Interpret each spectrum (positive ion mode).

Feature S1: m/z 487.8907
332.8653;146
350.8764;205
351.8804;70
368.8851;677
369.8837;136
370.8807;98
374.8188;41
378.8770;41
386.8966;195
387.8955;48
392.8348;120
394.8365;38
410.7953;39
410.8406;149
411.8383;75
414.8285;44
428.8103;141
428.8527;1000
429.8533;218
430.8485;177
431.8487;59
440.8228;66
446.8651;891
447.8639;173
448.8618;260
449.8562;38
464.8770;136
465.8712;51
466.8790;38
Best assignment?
Likely inorganic or metal-containing ion. (p = 0.80). It comes off at 24 s.

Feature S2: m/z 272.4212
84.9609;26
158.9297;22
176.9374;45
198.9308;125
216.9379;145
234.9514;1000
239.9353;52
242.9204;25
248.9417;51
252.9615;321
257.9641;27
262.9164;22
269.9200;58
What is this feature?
Likely inorganic or metal-containing ion. (p = 0.80). It comes off at 31 s.

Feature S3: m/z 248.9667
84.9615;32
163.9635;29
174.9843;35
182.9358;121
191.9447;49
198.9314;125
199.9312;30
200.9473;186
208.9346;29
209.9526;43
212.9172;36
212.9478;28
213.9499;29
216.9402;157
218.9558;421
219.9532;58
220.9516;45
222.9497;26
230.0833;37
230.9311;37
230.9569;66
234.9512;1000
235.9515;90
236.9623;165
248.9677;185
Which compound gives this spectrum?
Likely inorganic or metal-containing ion. (p = 0.80). It comes off at 19 s.

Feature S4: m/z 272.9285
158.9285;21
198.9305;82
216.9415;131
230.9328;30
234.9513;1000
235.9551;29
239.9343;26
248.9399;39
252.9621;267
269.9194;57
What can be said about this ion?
Likely inorganic or metal-containing ion. (p = 0.80). It comes off at 30 s.

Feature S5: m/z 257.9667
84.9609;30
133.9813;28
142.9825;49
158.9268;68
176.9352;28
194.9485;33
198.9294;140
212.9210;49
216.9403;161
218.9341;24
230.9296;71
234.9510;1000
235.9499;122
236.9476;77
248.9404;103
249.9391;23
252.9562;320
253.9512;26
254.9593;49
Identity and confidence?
Likely inorganic or metal-containing ion. (p = 0.80). It comes off at 34 s.

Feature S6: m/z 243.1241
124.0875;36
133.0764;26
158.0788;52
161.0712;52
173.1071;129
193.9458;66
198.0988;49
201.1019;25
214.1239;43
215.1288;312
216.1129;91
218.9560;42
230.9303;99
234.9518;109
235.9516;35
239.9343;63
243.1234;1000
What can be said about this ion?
C13H15N4O+; most likely C13H14N4O as [M+H]+. No structure assigned. (p = 0.85). It comes off at 41 s.
Chance of each structure for C13H14N4O [M+H]+: N-[4-[(4,6-dimethylpyrimidin-2-yl)amino]phenyl]formamide, Cc1cc(C)nc(Nc2ccc(NC=O)cc2)n1 (0.14); not listed (0.86)
Peaks: 243.1234 precursor; 216.1129 C12H14N3O+; 215.1288 C12H15N4+; 201.1019 C12H13N2O+; 173.1071 C11H13N2+; 161.0712 C9H9N2O+; 133.0764 C8H9N2+; 124.0875 C6H10N3+

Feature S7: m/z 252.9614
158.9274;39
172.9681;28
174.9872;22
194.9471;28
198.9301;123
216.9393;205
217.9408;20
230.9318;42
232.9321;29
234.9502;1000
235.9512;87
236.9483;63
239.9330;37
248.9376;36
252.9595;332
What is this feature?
Likely inorganic or metal-containing ion. (p = 0.80). It comes off at 37 s.

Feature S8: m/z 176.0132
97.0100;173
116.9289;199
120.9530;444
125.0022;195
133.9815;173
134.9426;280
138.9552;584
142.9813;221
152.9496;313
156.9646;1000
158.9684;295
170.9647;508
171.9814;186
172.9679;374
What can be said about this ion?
Likely inorganic or metal-containing ion. (p = 0.80). It comes off at 42 s.

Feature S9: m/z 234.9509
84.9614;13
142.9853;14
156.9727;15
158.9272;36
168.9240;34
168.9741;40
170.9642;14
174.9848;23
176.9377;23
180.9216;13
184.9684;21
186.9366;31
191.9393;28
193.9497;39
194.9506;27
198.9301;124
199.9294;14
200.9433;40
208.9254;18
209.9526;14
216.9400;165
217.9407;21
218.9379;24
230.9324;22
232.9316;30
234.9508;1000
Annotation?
Likely inorganic or metal-containing ion. (p = 0.80). It comes off at 34 s.

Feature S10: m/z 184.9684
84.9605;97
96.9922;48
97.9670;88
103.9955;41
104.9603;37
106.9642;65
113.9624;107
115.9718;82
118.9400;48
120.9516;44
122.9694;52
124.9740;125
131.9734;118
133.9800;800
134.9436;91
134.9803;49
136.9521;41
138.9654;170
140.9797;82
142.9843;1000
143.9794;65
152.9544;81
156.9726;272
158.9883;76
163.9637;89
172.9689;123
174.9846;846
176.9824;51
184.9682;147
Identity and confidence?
Likely inorganic or metal-containing ion. (p = 0.80). It comes off at 40 s.

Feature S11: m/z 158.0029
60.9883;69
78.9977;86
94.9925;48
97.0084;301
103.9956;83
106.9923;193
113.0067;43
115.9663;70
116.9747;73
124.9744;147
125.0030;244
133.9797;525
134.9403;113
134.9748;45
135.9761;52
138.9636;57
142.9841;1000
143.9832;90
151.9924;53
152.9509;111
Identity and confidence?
Likely inorganic or metal-containing ion. (p = 0.80). It comes off at 36 s.

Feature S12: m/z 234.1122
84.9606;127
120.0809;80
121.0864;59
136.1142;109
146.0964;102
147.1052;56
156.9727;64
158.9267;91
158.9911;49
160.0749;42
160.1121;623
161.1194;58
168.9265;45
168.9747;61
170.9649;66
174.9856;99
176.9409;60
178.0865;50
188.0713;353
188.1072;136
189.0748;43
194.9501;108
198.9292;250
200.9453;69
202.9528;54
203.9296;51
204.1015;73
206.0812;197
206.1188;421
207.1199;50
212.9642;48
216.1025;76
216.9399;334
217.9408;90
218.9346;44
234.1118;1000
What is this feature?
C13H16NO3+; most likely C13H15NO3 as [M+H]+. No structure assigned. (p = 0.82). It comes off at 24 s.
Peaks: 234.1118 precursor; 216.1025 C13H14NO2+; 206.1188 C12H16NO2+; 206.0812 C11H12NO3+; 204.1015 C12H14NO2+; 188.1072 C12H14NO+; 188.0713 C11H10NO2+; 178.0865 C10H12NO2+; 160.1121 C11H14N+; 160.0749 C10H10NO+; 146.0964 C10H12N+; 120.0809 C8H10N+

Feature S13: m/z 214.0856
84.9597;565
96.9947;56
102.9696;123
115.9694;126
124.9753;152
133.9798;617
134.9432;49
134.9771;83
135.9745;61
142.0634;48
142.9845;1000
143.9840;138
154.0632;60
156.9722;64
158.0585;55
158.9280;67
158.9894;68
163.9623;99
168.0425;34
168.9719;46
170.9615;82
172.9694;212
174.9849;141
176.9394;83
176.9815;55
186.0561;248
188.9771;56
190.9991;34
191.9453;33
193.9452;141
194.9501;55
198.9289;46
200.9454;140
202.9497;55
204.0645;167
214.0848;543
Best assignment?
Likely calcium adduct ion: CaC7H19O3Na+. (p = 0.51). It comes off at 30 s.

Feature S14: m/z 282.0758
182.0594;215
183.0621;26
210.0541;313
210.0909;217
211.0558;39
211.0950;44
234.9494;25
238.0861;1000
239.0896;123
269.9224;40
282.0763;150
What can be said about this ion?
C16H12NO4+; most likely C16H11NO4 as [M+H]+. No structure assigned. (p = 0.81). It comes off at 29 s.
Peaks: 282.0763 precursor; 238.0861 C15H12NO2+; 210.0909 C14H12NO+; 210.0541 C13H8NO2+; 182.0594 C12H8NO+

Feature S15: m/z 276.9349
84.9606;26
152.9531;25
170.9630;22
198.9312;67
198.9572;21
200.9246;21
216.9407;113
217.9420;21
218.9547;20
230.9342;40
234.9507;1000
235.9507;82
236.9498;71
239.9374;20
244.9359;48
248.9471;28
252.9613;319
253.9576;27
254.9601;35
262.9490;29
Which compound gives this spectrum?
Likely inorganic or metal-containing ion. (p = 0.80). It comes off at 19 s.

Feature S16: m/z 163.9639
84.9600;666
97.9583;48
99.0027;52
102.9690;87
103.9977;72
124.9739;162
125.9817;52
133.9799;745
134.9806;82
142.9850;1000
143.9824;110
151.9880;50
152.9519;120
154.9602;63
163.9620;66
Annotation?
Likely inorganic or metal-containing ion. (p = 0.80). It comes off at 21 s.

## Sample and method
Instrument: impact
Preparation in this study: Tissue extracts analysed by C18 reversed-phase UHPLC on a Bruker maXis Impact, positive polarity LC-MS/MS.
Method: C18 RP-UHPLC positive maXis Impact
Run type: standard
Material: standard mix
Accession: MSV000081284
